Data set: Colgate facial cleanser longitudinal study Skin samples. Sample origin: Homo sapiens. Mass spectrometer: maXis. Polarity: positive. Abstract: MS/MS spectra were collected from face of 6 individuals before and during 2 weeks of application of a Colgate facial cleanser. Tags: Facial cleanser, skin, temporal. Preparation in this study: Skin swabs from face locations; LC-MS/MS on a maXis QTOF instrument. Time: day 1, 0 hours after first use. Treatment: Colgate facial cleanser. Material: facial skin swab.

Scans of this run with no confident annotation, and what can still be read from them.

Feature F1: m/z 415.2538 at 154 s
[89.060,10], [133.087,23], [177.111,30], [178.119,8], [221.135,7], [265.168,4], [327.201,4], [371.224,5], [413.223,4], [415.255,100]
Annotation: Likely Nonaethylene glycol, OCCOCCOCCOCCOCCOCCOCCOCCOCCO (C18H38O10, [M+H]+). Likely class: Organooxygen compounds.
Ranked candidates for C18H38O10 [M+H]+: Nonaethylene glycol, OCCOCCOCCOCCOCCOCCOCCOCCOCCO: 0.79 | OCCOCCOCCOCC(COCCO)COCCOCCOCCO: 0.08 | OCCOCCOCCOCCOCCOCC(O)CCC(CO)(CO)CO: 0.04 | none of these: 0.09
Annotated peaks: 89.060 C4H9O2+ | 177.111 C8H17O4+ | 327.201 C14H31O8+ loss of C4H8O2 | 371.224 C16H35O9+ loss of C2H4O | 415.255 C18H39O10+ precursor

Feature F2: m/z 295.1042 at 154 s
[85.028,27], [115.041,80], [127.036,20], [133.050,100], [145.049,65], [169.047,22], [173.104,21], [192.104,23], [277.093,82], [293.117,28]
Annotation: Losses from the precursor: H2O to 277.093, C6H10O5 to 133.050, C6H12O6 to 115.041. Fragments with one fitting formula: 85.028 C4H5O2+. Formula candidates: C12H15N4O5+ (71% of fragment height). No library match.

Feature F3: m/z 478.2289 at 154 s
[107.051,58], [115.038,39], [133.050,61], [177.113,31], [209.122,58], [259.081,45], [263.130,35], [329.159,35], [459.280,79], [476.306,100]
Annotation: Ion formula C21H36NO11+; adduct and structure open.

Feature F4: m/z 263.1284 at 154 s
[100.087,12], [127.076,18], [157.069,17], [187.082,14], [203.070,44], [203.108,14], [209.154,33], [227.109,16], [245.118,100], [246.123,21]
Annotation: Best ion formula, uncertain: C15H19O4+. Possibly formed in the source.
Annotated peaks: 127.076 C7H11O2+ | 203.070 C12H11O3+ loss of C3H8O | 245.118 C15H17O3+ loss of H2O

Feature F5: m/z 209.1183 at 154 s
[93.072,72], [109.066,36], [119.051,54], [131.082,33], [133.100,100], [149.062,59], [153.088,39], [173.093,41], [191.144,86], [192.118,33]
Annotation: Ion formula C12H17O3+; adduct and structure open. A better scan would help confirm this. Much of the strong signal is not assigned to this ion.

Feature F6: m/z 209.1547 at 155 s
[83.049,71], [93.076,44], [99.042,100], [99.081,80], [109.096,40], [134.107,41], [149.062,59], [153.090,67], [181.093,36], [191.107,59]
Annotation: Formula: undetermined. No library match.

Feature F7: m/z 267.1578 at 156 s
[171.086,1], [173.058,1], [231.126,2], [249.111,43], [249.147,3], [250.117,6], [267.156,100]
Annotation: Ion formula C13H24NaO4+; adduct and structure open.

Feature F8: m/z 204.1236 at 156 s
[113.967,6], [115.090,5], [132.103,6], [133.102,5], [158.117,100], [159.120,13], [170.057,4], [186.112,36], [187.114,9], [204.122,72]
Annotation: Ion formula C9H18NO4+; adduct and structure open. Likely class: Carboxylic acids and derivatives. A better scan would help confirm this.
Annotated peaks: 158.117 C8H16NO2+ loss of CH2O2 | 186.112 C9H16NO3+ loss of H2O | 204.122 C9H18NO4+ precursor

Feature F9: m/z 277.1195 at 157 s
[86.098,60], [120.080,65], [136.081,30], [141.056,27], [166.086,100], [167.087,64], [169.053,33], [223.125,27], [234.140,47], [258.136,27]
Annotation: Best ion formula, uncertain: C14H17N2O4+. A better scan would help confirm this.

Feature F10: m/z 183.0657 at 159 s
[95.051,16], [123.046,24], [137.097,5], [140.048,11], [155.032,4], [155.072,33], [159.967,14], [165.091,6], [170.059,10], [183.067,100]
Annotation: Ion formula C9H11O4+; adduct and structure open. A better scan would help confirm this.

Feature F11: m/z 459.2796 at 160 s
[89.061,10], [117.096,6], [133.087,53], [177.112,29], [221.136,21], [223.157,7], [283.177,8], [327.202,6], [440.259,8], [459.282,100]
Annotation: Ion formula C20H43O11+; adduct and structure open. A better scan would help confirm this.

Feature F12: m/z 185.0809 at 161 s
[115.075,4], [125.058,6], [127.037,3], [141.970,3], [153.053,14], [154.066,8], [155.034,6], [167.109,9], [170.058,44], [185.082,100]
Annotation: C9H13O4+; most likely C9H12O4 as [M+H]+. No structure assigned. A better scan would help confirm this.
Ranked candidates for C9H12O4 [M+H]+: 3,4,5-Trimethoxyphenol, COc1cc(O)cc(OC)c1OC: 0.19 | 2,3,5-trimethoxyphenol, COc1cc(O)c(OC)c(OC)c1: 0.05 | ubiquinol-0, COc1c(O)cc(C)c(O)c1OC: 0.04 | 2,4,6-Trimethoxyphenol, COc1cc(OC)c(O)c(OC)c1: 0.04 | none of these: 0.68
Annotated peaks: 115.075 C6H11O2+ loss of C3H2O2 | 155.034 C7H7O4+ loss of C2H6 | 185.082 C9H13O4+ precursor

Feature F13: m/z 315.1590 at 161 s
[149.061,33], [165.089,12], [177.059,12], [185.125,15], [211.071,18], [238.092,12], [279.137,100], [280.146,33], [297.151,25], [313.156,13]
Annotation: Ion formula C19H23O4+; adduct and structure open. A better scan would help confirm this.

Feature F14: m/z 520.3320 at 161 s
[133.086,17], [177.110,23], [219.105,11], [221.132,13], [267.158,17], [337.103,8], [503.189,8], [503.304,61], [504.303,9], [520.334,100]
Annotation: Likely undecaethylene glycol, OCCOCCOCCOCCOCCOCCOCCOCCOCCOCCOCCO (C22H46O12, [M+NH4]+).
Ranked candidates for C22H46O12 [M+NH4]+: undecaethylene glycol, OCCOCCOCCOCCOCCOCCOCCOCCOCCOCCOCCO: 0.83 | none of these: 0.17
Annotated peaks: 133.086 C6H13O3+ | 221.132 C17H17+ | 267.158 C15H23O4+ | 503.304 C22H47O12+ loss of NH3 | 504.303 C21H46NO12+ loss of CH4 | 520.334 C22H50NO12+ precursor

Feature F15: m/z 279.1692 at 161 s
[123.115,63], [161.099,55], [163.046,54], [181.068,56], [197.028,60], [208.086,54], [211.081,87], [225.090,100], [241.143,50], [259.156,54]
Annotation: Best ion formula, uncertain: C15H23N2O3+.

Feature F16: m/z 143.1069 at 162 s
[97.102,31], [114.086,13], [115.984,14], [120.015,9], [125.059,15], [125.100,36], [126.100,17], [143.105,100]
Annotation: Ion formula C8H15O2+; adduct and structure open. A better scan would help confirm this.

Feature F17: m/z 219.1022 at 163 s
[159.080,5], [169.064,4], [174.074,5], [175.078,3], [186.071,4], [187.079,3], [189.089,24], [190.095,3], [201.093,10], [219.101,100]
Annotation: C13H15O3+; most likely C13H14O3 as [M+H]+. No structure assigned.

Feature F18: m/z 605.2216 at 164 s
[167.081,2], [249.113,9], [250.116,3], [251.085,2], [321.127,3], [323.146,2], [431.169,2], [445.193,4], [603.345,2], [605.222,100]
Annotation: Tentatively Lyoniresinol 9'-glucoside, COc1cc(C2c3c(cc(OC)c(O)c3OC)CC(CO)C2COC2OC(CO)C(O)C(O)C2O)cc(OC)c1O or a related isomer (C28H38O13, [M+Na]+). A better scan would help confirm this.
Ranked candidates for C28H38O13 [M+Na]+: Lyoniresinol 9'-glucoside, COc1cc(C2c3c(cc(OC)c(O)c3OC)CC(CO)C2COC2OC(CO)C(O)C(O)C2O)cc(OC)c1O: 0.53 | COc1cc(C2c3c(cc(OC)c(OC)c3O)CC(CO)C2COC2OC(CO)C(O)C(O)C2O)cc(OC)c1O: 0.05 | Lyoniresinol 9-glucoside, COc1cc(C2c3c(cc(OC)c(O)c3OC)CC(COC3OC(CO)C(O)C(O)C3O)C2CO)cc(OC)c1O: 0.05 | none of these: 0.37
Annotated peaks: 249.113 C14H17O4+ | 251.085 C20H11+ | 445.193 C17H33O13+ | 605.222 C28H38NaO13+ precursor

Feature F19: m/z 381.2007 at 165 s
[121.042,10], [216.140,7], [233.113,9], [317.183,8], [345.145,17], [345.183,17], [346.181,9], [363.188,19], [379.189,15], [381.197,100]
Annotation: Losses from the precursor: CH2O2 + H2O to 317.183. Formula: undetermined. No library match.

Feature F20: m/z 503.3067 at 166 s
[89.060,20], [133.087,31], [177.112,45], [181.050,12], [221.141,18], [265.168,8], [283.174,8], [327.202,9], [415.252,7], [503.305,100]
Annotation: Likely undecaethylene glycol, OCCOCCOCCOCCOCCOCCOCCOCCOCCOCCOCCO (C22H46O12, [M+H]+). Likely class: Organooxygen compounds.
Ranked candidates for C22H46O12 [M+H]+: undecaethylene glycol, OCCOCCOCCOCCOCCOCCOCCOCCOCCOCCOCCO: 0.75 | none of these: 0.25
Annotated peaks: 89.060 C4H9O2+ | 177.112 C8H17O4+ | 181.050 C9H9O4+ | 283.174 C12H27O7+ | 327.202 C14H31O8+ | 415.252 C18H39O10+ loss of C4H8O2 | 503.305 C22H47O12+ precursor

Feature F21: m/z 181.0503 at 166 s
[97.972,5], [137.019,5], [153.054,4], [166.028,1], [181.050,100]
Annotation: Ion formula C9H9O4+; adduct and structure open. A better scan would help confirm this.

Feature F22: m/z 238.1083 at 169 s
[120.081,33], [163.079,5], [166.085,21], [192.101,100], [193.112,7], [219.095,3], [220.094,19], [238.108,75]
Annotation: Tentatively N-lactoyl-phenylalanine, CC(O)C(=O)NC(Cc1ccccc1)C(=O)O (C12H15NO4, [M+H]+).
Ranked candidates for C12H15NO4 [M+H]+: N-lactoyl-phenylalanine, CC(O)C(=O)NC(Cc1ccccc1)C(=O)O: 0.60 | 3-hydroxypropionyl phenylalanine, O=C(CCO)NC(Cc1ccccc1)C(=O)O: 0.07 | none of these: 0.33
Annotated peaks: 120.081 C8H10N+ | 166.085 C9H12NO2+ loss of C3H4O2 | 192.101 C11H14NO2+ loss of CH2O2 | 238.108 C12H16NO4+ precursor

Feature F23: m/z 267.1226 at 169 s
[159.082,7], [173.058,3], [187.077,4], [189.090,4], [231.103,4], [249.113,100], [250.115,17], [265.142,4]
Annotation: Best ion formula, uncertain: C14H19O5+. A better scan would help confirm this.
Annotated peaks: 189.090 C12H13O2+ loss of C2H6O3 | 249.113 C14H17O4+ loss of H2O

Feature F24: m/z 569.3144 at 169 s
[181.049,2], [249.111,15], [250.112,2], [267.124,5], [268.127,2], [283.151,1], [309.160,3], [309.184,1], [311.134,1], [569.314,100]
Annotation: Likely dodecaethylene glycol, OCCOCCOCCOCCOCCOCCOCCOCCOCCOCCOCCOCCO (C24H50O13, [M+Na]+). Another ion of the same compound would help confirm this.
Annotated peaks: 181.049 C9H9O4+ | 267.124 C14H19O5+ | 311.134 C12H23O9+ | 569.314 C24H50NaO13+ precursor

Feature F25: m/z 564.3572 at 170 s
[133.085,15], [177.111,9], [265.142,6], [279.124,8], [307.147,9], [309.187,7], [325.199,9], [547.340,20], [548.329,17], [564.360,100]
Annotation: Best ion formula, uncertain: C24H54NO13+.

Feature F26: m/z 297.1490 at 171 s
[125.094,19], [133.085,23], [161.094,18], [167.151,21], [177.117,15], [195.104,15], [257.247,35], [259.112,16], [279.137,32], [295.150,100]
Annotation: Best ion formula, uncertain: C19H21O3+. A better scan would help confirm this. Much of the strong signal is not assigned to this ion.

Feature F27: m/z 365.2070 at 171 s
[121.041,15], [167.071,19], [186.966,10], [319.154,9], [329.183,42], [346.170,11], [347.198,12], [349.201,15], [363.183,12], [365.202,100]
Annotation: Losses from the precursor: H2O to 347.198. Formula: undetermined. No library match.

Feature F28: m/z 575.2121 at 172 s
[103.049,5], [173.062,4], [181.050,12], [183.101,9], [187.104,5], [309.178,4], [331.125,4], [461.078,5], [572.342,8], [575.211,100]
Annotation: Best ion formula, uncertain: C27H36NaO12+. A better scan would help confirm this.

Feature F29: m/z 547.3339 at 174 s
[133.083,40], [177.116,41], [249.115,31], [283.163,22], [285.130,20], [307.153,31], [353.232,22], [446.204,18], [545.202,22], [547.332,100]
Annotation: Best ion formula, uncertain: C24H51O13+. A better scan would help confirm this. Much of the strong signal is not assigned to this ion.

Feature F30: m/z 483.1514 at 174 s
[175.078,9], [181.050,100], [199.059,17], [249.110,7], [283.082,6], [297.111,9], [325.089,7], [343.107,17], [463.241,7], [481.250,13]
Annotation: C22H27O12+; most likely C22H26O12 as [M+H]+. No structure assigned. A better scan would help confirm this.
Ranked candidates for C22H26O12 [M+H]+: 4-Hydroxy-2-methoxyphenol 1-O-(6-O-syringoyl)glucoside, COc1cc(O)ccc1OC1OC(COC(=O)c2cc(OC)c(O)c(OC)c2)C(O)C(O)C1O: 0.16 | COc1cc(OC2OC(COC(=O)c3cc(OC)c(O)c(OC)c3)C(O)C(O)C2O)ccc1O: 0.09 | none of these: 0.75
Annotated peaks: 181.050 C9H9O4+ | 199.059 C9H11O5+ | 249.110 C14H17O4+ | 283.082 C13H15O7+ | 297.111 C18H17O4+ | 325.089 C15H17O8+

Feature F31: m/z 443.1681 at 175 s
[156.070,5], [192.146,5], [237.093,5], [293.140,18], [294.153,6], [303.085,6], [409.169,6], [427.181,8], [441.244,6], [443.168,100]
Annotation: Best ion formula, uncertain: C22H28NaO8+. A better scan would help confirm this.

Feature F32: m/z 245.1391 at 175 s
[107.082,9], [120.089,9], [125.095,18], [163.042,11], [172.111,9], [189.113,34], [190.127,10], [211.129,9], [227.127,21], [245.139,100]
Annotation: Best ion formula, uncertain: C12H21O5+. A better scan would help confirm this.
Annotated peaks: 125.095 C8H13O+ | 189.113 C9H17O4+ loss of C3H4O | 227.127 C12H19O4+ loss of H2O | 245.139 C12H21O5+ precursor

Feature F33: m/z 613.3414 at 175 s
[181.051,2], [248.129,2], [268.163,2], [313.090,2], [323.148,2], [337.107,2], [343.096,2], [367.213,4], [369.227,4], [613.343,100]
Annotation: Ion formula C26H54NaO14+; adduct and structure open. Another ion of the same compound would help confirm this.

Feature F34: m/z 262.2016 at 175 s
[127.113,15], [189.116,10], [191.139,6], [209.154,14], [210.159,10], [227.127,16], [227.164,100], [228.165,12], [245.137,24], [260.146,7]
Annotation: Best ion formula, uncertain: C13H28NO4+.
Annotated peaks: 127.113 C8H15O+ | 209.154 C13H21O2+ loss of 2 H2O + NH3 | 227.164 C13H23O3+ loss of H2O + NH3
